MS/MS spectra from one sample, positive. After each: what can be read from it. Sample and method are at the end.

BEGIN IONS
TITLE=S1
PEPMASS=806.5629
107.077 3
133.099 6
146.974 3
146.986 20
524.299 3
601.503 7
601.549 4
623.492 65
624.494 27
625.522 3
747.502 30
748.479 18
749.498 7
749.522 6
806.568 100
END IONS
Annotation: Best ion formula, uncertain: C44H82NNaO8P+. A better scan would help confirm this. Retention 4.3 min. Collision energy 20.
Assigned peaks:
  806.568: C44H82NNaO8P+ (precursor)
  749.498: C40H73NNaO8P+•
  625.522: C41H69O4+

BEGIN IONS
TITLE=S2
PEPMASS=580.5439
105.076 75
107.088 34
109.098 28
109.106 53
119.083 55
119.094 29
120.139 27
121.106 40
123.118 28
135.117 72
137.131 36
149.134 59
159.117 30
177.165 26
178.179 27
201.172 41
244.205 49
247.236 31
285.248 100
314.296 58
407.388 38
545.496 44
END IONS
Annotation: By mass alone: 159.117 C12H15+, 135.117 C10H15+. Retention 5.5 min. Collision energy 20.

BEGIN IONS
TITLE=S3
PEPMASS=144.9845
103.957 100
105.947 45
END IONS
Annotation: Likely inorganic or metal-containing ion. A better scan would help confirm this. Retention 0.1 min. Collision energy 20.

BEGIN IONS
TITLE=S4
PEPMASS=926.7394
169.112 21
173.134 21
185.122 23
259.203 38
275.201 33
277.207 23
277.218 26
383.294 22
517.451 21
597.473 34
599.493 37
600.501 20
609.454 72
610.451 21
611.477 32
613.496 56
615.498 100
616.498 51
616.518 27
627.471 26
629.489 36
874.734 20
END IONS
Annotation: Ion formula C57H100NO8+; adduct and structure open. Likely class: Glycerolipids. A better scan would help confirm this. Retention 5.8 min. Collision energy 20.
Assigned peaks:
  627.471: C35H65NO8+•
  616.518: C35H70NO7+
  615.498: C39H67O5+
  611.477: C35H65NO7+•
  609.454: C39H61O5+
  600.501: C38H66NO4+
  599.493: C38H65NO4+•
  597.473: C35H65O7+
  517.451: C33H59NO3+•
  383.294: C26H39O2+
  277.218: C18H29O2+
  275.201: C18H27O2+
  173.134: C13H17+

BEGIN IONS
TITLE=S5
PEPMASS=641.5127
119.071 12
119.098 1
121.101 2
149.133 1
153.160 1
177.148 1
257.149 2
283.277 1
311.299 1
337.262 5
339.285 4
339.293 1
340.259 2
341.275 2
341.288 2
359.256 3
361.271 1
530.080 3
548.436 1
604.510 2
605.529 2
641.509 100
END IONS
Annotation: Best ion formula, uncertain: C39H70NaO5+. Retention 5.3 min. Collision energy 20.
Assigned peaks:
  641.509: C39H70NaO5+ (precursor)
  361.271: C21H38NaO3+
  359.256: C21H36NaO3+
  339.285: C19H40NaO3+
  177.148: C9H21O3+
  149.133: C11H17+
  121.101: C9H13+
  119.071: C5H11O3+

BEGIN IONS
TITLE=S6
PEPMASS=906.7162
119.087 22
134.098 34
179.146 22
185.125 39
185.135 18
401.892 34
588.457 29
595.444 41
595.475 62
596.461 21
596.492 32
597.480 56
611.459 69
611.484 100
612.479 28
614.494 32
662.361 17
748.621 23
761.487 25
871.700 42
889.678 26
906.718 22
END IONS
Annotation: Best ion formula, uncertain: C57H96NO7+. A better scan would help confirm this. Retention 6.3 min. Collision energy 20.

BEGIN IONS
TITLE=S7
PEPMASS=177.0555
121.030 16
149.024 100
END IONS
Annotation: Tentatively Monoethyl phthalate, CCOC(=O)c1ccccc1C(=O)O (C10H10O4, [M+H-H2O]+). Retention 0.5 min. Collision energy 20.
Assigned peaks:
  149.024: C8H5O3+
Ranked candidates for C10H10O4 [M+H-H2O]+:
  Monoethyl phthalate, CCOC(=O)c1ccccc1C(=O)O 0.64
  none of these 0.36

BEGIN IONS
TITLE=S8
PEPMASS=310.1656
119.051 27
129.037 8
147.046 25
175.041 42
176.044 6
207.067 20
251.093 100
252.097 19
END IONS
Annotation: Best ion formula, uncertain: C16H24NO5+. A better scan would help confirm this. Retention 0.3 min. Collision energy 20.

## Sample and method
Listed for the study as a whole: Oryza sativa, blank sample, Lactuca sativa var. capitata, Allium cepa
MS platform: Waters Xevo G2 Q-Tof
Sample metadata: tissue: seed; organism: Brassica napus; cultivar: Kizakino natane
Title: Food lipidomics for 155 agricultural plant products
